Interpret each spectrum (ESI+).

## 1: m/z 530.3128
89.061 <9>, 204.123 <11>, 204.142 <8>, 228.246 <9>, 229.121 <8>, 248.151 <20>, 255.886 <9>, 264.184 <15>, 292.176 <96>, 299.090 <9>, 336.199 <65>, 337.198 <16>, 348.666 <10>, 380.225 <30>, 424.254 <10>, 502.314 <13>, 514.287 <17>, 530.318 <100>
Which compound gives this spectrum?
Ranked ion formulas (unconfirmed): C27H48NO7S+ (89% of fragment height); C30H44NO7+ (85% of fragment height). Top candidate: [M+H]+ of C27H47NO7S. Assuming C27H48NO7S+: fragment formulas: 514.287 C26H44NO7S+, 502.314 C26H48NO6S+, 424.254 C23H38NO4S+, 337.198 C19H29O5+, 248.151 C11H22NO5+, 229.121 C15H17O2+, 204.142 C10H22NOS+, 204.123 C9H18NO4+. Mass differences fit CO to 502.314. It comes off at 2.7 min.

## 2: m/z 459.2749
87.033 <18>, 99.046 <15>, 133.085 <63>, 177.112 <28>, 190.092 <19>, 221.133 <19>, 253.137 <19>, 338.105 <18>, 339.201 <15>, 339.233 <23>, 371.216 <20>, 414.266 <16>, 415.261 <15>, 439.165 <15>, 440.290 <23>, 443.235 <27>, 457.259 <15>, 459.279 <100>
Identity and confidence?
Best ion formula, uncertain: C20H43O11+. A better scan would help confirm this. Some main peaks are unassigned, so the spectrum may be mixed. It comes off at 2.7 min.

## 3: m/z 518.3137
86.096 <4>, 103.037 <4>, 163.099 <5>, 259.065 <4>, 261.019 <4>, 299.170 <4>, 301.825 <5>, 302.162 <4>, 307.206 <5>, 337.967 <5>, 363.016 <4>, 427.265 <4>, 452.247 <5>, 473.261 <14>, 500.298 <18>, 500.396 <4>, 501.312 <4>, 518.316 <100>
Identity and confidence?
Ranked ion formulas (unconfirmed): C26H48NO7S+ (81% of fragment height). Low-mass fragments fit 103.037 C4H7O3+, 86.096 C5H12N+. It comes off at 2.7 min.

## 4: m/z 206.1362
76.077 <7> <C3H10NO+>, 147.085 <7>, 163.094 <8> <C7H15O4+>, 170.112 <12>, 186.960 <10>, 188.127 <14> <C9H18NO3+>, 206.137 <100> <C9H20NO4+ (precursor)>
Which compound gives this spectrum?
[M+H]+ of C9H19NO4; best candidate, uncertain: Dexpanthenol, CC(C)(CO)C(O)C(=O)NCCCO. A better scan would help confirm this. It comes off at 2.8 min.
Chance of each structure for C9H19NO4 [M+H]+: 66% Dexpanthenol, CC(C)(CO)C(O)C(=O)NCCCO; 3% CC(O)CNC(=O)C(O)C(C)(C)CO (in silico); 31% none of these

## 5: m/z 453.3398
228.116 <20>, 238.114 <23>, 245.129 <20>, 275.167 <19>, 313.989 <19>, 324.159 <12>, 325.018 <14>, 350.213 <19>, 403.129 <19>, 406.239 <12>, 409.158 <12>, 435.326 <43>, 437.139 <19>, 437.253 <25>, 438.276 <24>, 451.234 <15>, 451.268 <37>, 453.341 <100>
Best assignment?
Best ion formula, uncertain: C24H45N4O4+. A better scan would help confirm this. Some main peaks are unassigned, so the spectrum may be mixed. It comes off at 2.8 min.

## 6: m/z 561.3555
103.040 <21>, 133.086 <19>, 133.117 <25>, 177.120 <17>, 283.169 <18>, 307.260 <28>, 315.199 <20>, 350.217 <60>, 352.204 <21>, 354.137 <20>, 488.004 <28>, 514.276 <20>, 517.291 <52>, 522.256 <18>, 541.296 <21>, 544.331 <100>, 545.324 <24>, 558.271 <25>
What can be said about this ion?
Best ion formula, uncertain: C24H53N2O12+. A better scan would help confirm this. It comes off at 2.8 min.

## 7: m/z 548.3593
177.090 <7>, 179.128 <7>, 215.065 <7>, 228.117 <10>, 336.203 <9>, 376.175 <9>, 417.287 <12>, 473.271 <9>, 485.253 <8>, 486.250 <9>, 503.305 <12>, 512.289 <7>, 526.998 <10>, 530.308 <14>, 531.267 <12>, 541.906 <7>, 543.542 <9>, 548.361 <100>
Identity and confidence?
Best ion formula, uncertain: C24H54NO12+. A better scan would help confirm this. It comes off at 2.8 min.

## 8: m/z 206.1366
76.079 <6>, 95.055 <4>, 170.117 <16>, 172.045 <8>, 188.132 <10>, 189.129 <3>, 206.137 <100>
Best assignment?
The ion is C9H20NO4+. A better scan would help confirm this. It comes off at 2.9 min.

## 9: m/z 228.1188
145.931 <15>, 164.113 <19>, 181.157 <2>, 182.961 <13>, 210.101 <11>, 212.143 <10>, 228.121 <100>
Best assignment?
Best ion formula, uncertain: C9H19NNaO4+. This ion alone may not settle the call. It comes off at 2.9 min.

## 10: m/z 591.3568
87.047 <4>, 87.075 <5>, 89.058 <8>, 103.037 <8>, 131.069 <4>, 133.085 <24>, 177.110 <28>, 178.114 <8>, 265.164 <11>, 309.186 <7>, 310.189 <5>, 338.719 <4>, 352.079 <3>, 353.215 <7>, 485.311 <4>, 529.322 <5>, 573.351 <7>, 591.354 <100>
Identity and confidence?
Low-mass fragments fit 103.037 C4H7O3+, 89.058 C4H9O2+. It comes off at 2.9 min.

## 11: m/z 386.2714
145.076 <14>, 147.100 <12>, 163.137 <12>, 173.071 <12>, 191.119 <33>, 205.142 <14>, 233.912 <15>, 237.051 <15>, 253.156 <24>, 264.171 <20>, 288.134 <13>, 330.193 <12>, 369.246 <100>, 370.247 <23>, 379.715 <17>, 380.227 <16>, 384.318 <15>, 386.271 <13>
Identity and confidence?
Mass differences fit NH3 to 369.246. It comes off at 3.0 min.

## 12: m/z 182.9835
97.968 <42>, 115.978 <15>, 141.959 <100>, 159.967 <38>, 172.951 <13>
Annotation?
Reads as inorganic or metal-containing ion. It comes off at 3.0 min.

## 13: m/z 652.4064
89.060 <4> <C4H9O2+ (*CCOCCO)>, 131.072 <2>, 133.086 <13> <C6H13O3+ (*CCOCCOCCO)>, 134.091 <2>, 177.110 <9>, 180.139 <2> <C11H18NO+>, 221.142 <1>, 320.869 <1>, 399.252 <1>, 515.812 <1>, 591.362 <1> <C26H55O14+ (*OCCOCCOCCOCCOCCOCCOCCOCCOCCOCCOCCOCCOCCO)>, 607.767 <1>, 635.385 <21> <C28H59O15+>, 636.389 <8>, 637.398 <2>, 649.294 <1>, 650.388 <5>, 652.410 <100> <C28H62NO15+ (precursor)>
Annotation?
Likely HO-PEG14-OH, OCCOCCOCCOCCOCCOCCOCCOCCOCCOCCOCCOCCOCCOCCO (C28H58O15, [M+NH4]+). Class: Organooxygen compounds. It comes off at 3.0 min.
Chance of each structure for C28H58O15 [M+NH4]+: 78% HO-PEG14-OH, OCCOCCOCCOCCOCCOCCOCCOCCOCCOCCOCCOCCOCCOCCO; 22% none of these

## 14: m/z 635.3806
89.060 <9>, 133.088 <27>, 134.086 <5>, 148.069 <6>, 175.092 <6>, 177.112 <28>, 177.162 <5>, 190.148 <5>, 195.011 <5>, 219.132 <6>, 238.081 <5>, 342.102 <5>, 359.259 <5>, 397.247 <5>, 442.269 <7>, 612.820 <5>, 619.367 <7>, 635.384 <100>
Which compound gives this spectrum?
The ion is C28H59O15+. A better scan would help confirm this. It comes off at 3.0 min.

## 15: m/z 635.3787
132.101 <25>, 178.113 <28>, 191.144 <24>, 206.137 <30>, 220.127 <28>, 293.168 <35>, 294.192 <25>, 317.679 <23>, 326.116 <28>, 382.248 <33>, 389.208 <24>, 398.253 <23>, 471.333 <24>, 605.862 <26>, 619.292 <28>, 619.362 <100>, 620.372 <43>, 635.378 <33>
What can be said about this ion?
Best ion formula, uncertain: C28H59O15+. A better scan would help confirm this. Some main peaks are unassigned, so the spectrum may be mixed. It comes off at 3.1 min.

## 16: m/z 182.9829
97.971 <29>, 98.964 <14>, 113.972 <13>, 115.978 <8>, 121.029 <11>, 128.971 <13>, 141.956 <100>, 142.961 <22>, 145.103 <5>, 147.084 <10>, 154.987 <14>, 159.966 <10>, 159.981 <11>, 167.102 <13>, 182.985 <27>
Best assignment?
Reads as inorganic or metal-containing ion. A better scan would help confirm this. It comes off at 3.1 min.

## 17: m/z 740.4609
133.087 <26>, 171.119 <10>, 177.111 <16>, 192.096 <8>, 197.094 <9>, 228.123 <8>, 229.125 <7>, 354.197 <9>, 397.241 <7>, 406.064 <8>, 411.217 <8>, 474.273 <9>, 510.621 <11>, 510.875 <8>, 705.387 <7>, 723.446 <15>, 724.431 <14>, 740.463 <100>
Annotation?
Best ion formula, uncertain: C32H70NO17+. A better scan would help confirm this. It comes off at 3.2 min.

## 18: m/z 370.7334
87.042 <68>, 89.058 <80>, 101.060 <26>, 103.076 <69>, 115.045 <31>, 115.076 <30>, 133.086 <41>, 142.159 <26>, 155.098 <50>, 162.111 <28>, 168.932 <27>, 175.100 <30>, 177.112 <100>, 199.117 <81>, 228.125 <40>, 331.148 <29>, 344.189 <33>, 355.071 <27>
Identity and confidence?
Low-mass fragments fit 142.159 C9H20N+, 89.058 C4H9O2+, 87.042 C4H7O2+. It comes off at 3.2 min.

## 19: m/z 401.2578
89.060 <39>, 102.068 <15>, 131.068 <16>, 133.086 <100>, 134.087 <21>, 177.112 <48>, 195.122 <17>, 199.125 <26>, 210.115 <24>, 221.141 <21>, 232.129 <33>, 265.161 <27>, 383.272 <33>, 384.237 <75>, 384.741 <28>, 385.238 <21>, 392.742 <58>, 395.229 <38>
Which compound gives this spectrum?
Low-mass fragments fit 89.060 C4H9O2+. It comes off at 3.2 min.

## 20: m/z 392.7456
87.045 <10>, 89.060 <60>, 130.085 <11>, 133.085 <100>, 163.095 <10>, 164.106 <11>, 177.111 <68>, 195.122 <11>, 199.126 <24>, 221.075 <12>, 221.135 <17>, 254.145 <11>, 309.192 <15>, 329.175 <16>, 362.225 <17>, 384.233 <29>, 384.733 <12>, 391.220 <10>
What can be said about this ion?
Low-mass fragments fit 89.060 C4H9O2+, 87.045 C4H7O2+. It comes off at 3.2 min.

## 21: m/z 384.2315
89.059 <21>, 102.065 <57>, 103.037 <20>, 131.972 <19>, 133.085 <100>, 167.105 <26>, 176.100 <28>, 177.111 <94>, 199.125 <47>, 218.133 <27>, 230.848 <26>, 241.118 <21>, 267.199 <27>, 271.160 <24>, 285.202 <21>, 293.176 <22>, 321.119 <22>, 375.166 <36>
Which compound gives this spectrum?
Low-mass fragments fit 103.037 C4H7O3+, 89.059 C4H9O2+. It comes off at 3.2 min.

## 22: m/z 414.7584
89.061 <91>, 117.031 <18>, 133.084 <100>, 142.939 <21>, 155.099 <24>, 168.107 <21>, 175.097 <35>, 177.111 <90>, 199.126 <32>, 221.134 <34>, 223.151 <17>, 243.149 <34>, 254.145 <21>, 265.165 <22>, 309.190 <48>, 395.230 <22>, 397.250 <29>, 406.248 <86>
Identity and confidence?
Low-mass fragments fit 89.061 C4H9O2+. It comes off at 3.3 min.

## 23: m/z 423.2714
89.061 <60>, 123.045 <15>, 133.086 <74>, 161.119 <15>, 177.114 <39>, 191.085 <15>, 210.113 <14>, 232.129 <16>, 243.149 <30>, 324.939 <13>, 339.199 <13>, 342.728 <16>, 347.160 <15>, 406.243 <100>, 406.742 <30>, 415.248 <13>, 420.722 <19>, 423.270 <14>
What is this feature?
Mass differences fit NH3 to 406.243. Low-mass fragments fit 89.061 C4H9O2+. It comes off at 3.3 min.

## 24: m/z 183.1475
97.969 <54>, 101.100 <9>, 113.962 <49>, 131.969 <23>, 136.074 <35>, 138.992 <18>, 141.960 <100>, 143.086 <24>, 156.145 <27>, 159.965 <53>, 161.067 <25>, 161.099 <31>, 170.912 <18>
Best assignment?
Best ion formula, uncertain: C10H19N2O+. A better scan would help confirm this. Some main peaks are unassigned, so the spectrum may be mixed. It comes off at 3.4 min.

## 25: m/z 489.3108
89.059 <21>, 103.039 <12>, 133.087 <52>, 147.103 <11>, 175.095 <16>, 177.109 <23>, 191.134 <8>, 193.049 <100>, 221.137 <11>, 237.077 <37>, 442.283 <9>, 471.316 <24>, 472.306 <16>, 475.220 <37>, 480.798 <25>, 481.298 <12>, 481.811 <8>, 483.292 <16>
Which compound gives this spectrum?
Low-mass fragments fit 89.059 C4H9O2+. It comes off at 3.4 min.

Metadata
Sample origin: Homo sapiens
Mass spectrometer: maXis
Preparation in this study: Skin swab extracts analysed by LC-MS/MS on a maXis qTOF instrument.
Material: skin swab extract
Data set: skin swabs
Accession: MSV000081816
